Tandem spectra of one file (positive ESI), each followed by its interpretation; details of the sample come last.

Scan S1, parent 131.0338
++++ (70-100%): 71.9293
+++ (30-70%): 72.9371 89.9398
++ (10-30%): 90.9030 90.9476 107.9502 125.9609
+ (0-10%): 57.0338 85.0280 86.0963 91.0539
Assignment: Best ion formula, uncertain: C5H7O4+. Much of the strong signal is not assigned to this ion.

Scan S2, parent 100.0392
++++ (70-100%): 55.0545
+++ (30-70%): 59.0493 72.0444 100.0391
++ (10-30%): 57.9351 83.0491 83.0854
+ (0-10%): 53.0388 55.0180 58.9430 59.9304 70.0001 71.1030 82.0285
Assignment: Peaks explained: 82.0285 C4H4NO+, 72.0444 C3H6NO+. Ion C4H6NO2+, likely [M+H]+ of C4H5NO2; structure open. Much of the strong signal is not assigned to this ion.

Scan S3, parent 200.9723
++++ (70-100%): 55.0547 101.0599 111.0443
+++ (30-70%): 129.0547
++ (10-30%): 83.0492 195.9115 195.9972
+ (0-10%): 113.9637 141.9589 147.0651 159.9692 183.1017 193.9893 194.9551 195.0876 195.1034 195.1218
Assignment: Unknown.

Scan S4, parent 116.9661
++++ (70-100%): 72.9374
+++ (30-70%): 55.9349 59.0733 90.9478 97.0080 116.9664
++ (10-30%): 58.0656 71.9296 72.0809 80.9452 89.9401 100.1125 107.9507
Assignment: Precursor loses 2 H2O to 80.9452.

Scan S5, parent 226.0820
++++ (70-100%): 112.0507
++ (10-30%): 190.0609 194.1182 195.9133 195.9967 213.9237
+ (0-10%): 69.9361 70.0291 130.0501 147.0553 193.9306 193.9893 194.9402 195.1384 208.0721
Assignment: Best ion formula, uncertain: C9H12N3O4+. The call may need more than this one scan. Confidence 0.84.
Chance of each structure for C9H11N3O4 [M+H]+: Ancitabine, N=c1ccn2c(n1)OC1C(O)C(CO)OC12, p=0.30; 3'-deoxy-3',4'-didehydro-cytidine, Nc1ccn(C2OC(CO)=CC2O)c(=O)n1, p=0.06; N=c1ccn2c(n1)OCC1C(O)C(O)OC12, p=0.05; N=c1ccn2c(n1)OC1C(CO)C(O)OC12, p=0.05; not listed, p=0.54

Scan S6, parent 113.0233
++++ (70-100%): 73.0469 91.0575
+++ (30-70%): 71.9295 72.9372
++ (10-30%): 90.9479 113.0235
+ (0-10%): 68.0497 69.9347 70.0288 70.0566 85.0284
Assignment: Best ion formula, uncertain: C5H5O3+. The call may need more than this one scan. Much of the strong signal is not assigned to this ion.

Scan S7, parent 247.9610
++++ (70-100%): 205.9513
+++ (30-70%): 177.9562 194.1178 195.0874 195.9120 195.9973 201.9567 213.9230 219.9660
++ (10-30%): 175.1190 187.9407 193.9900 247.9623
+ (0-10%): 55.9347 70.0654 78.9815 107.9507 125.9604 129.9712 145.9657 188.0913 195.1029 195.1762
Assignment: Reads as inorganic or metal-containing ion. Confidence 0.65.

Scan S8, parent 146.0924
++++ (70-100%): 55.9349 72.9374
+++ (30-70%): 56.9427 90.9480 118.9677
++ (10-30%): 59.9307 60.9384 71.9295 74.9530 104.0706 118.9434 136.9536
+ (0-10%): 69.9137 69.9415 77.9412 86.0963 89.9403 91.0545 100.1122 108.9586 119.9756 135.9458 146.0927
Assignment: The ion is C5H12N3O2+. Much of the strong signal is not assigned to this ion.

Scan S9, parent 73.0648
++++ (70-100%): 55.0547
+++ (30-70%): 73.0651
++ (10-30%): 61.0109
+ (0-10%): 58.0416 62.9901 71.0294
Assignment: Ion C4H9O+, likely [M+H]+ of C4H8O; structure open. Confidence 0.92.
Chance of each structure for C4H8O [M+H]+: Butanone, CCC(C)=O, p=0.47; 2-methylpropanal, CC(C)C=O, p=0.11; not listed, p=0.42

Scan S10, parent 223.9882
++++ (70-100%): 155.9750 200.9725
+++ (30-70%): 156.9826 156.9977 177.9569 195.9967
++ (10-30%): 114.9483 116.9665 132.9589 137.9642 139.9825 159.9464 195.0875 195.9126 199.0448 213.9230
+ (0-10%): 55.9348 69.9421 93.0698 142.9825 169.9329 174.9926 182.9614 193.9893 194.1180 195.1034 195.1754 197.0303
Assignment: Reads as inorganic or metal-containing ion. Confidence 0.80.

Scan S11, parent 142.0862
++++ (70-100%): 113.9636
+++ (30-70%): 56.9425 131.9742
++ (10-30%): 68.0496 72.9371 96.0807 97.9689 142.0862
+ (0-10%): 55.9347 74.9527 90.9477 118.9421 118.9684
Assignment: Peaks explained: 96.0807 C6H10N+, 68.0496 C4H6N+. Best ion formula, uncertain: C7H12NO2+. Much of the strong signal is not assigned to this ion.

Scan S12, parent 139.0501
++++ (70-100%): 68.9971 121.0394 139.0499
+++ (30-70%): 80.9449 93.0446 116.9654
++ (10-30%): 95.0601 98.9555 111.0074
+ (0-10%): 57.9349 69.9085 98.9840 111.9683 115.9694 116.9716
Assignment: Best ion formula, uncertain: C6H7N2O2+. The call may need more than this one scan. Confidence 0.72.
Chance of each structure for C6H6N2O2 [M+H]+: Urocanic acid, O=C(O)C=Cc1cnc[nH]1, p=0.44; 2-(1H-pyrimidin-6-ylidene)acetic acid, O=C(O)C=C1C=CN=CN1, p=0.05; not listed, p=0.51

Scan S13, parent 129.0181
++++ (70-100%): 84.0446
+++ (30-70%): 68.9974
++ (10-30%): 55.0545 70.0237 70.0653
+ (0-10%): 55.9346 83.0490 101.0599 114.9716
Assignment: Precursor loses C2H4O2 to 68.9974.

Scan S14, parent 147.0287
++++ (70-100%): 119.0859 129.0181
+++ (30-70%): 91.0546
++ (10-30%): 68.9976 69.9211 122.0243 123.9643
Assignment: Fragments: 129.0181 C5H5O4+, 68.9976 C3HO2+. Ion C5H7O5+, likely [M+H]+ of C5H6O5; structure open. Much of the strong signal is not assigned to this ion.

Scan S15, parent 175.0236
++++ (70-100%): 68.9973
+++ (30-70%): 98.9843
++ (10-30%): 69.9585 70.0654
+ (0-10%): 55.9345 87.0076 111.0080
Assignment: Low-mass fragments fit 111.0080 C5H3O3+.
